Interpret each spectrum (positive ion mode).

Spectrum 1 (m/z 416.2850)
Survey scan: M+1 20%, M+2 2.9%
DOMINANT (50-100%) at m/z 133.0859 [C6H13O3+] / 371.2276 [C16H35O9+ loss of C2H7N] / 416.2853 [C18H42NO9+ precursor].
MAJOR (15-50%) at m/z 89.0598 [C4H9O2+] / 177.1121 [C8H17O4+].
MINOR (4-15%) at m/z 283.1752 [C12H27O7+] / 327.2012 [C14H31O8+ loss of C4H11NO] / 372.2311.
Ion C18H42NO9+, likely [M+NH4]+ of C18H38O9; structure open. Estimated probability 0.83. tR 704 s. Energy setting: 25.
Structure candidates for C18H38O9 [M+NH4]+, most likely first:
  3,6,9,12,15,18,21,24-octaoxahexacosan-1-ol, CCOCCOCCOCCOCCOCCOCCOCCOCCO (0.41)
  other (0.59)

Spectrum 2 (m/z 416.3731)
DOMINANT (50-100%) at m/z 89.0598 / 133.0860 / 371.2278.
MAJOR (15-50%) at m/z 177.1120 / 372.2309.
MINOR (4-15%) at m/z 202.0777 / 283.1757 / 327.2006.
Tentative composition C24H50NO4+. This scan alone may not settle the call. Estimated probability 0.87. The spectrum may be mixed. tR 705 s. Energy setting: 25.

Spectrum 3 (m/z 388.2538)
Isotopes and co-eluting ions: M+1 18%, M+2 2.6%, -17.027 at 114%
DOMINANT (50-100%) at m/z 89.0598 [C4H9O2+] / 133.0860 [C6H13O3+] / 371.2274 [C16H35O9+ loss of NH3].
MAJOR (15-50%) at m/z 129.0547 [C6H9O3+] / 147.0652 [C6H11O4+] / 177.1121 [C8H17O4+].
MINOR (4-15%) at m/z 111.0442 [C6H7O2+] / 221.1384 / 283.1752 [C12H27O7+] / 327.2014 [C14H31O8+ loss of C2H7NO] / 372.2311 / 388.2541 [C16H38NO9+ precursor].
Likely Octaethylene glycol, OCCOCCOCCOCCOCCOCCOCCOCCO (C16H34O9, [M+NH4]+). Likely class: Organooxygen compounds. Estimated probability 0.90. tR 704 s. Energy setting: 25.
Structure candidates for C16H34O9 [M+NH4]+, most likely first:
  Octaethylene glycol, OCCOCCOCCOCCOCCOCCOCCOCCO (0.90)
  other (0.10)

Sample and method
Species: Homo sapiens
MS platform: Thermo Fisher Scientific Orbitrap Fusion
Material: infant stool
Extract: methanol
Clinical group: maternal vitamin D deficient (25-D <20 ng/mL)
Run details: chromatography: Reversed phase; Phenomenex Luna C18 (100 mm x 1 mm, 3-micron, 100 angstrom Pore); vitamin d status: Low; sample source: Infant Stool MS Ionization
Data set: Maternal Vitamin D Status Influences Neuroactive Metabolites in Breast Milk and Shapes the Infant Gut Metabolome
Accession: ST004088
